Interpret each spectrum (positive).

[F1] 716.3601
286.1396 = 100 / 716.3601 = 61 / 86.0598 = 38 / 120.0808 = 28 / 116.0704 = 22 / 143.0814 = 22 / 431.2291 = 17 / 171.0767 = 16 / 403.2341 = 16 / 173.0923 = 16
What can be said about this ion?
Likely formula C34H49N7O10 ([M+H]+, ion C34H50N7O10+). Observed at 8.6 min.

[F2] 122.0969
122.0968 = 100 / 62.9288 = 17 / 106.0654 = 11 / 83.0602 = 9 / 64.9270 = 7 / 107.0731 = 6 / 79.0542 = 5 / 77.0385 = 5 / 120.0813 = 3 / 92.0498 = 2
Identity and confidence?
Losses from the precursor: C2H7N to 77.0385. Likely formula C8H11N ([M+H]+, ion C8H12N+). Observed at 24.4 min.

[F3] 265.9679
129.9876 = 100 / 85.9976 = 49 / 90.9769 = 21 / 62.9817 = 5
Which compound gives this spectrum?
Reads as inorganic or metal-containing ion. Observed at 25.4 min.

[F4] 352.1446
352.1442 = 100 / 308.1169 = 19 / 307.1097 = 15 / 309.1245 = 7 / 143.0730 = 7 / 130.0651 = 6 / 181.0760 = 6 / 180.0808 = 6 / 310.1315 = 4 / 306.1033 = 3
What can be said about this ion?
Losses from the precursor: C2H6O to 306.1033. Best ion formula, uncertain: C23H18N3O+. Observed at 11.1 min.

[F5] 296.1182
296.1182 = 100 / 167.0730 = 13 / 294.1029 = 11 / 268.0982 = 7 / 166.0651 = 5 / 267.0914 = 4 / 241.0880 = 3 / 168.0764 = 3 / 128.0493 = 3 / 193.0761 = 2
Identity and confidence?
Likely formula C20H13N3 ([M+H]+, ion C20H14N3+). Observed at 12.2 min.

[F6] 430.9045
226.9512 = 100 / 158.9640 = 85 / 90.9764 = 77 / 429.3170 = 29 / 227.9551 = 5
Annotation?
Reads as inorganic or metal-containing ion. Observed at 22.0 min.

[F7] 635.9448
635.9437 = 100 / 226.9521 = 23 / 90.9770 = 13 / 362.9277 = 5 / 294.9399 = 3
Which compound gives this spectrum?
Reads as inorganic or metal-containing ion. Observed at 25.9 min.

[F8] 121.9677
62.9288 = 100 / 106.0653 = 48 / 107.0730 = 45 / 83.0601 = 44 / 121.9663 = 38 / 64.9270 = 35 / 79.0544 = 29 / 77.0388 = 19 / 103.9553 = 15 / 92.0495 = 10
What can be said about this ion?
No formula scored well. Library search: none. Observed at 24.5 min.

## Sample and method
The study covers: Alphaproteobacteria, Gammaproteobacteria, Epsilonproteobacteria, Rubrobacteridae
Acquired on: maXis
Preparation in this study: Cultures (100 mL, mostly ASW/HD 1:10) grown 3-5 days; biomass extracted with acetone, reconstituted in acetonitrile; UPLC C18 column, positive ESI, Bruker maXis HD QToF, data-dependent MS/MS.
Extract: acetone extract of biomass
Material: bacterial cells
Method: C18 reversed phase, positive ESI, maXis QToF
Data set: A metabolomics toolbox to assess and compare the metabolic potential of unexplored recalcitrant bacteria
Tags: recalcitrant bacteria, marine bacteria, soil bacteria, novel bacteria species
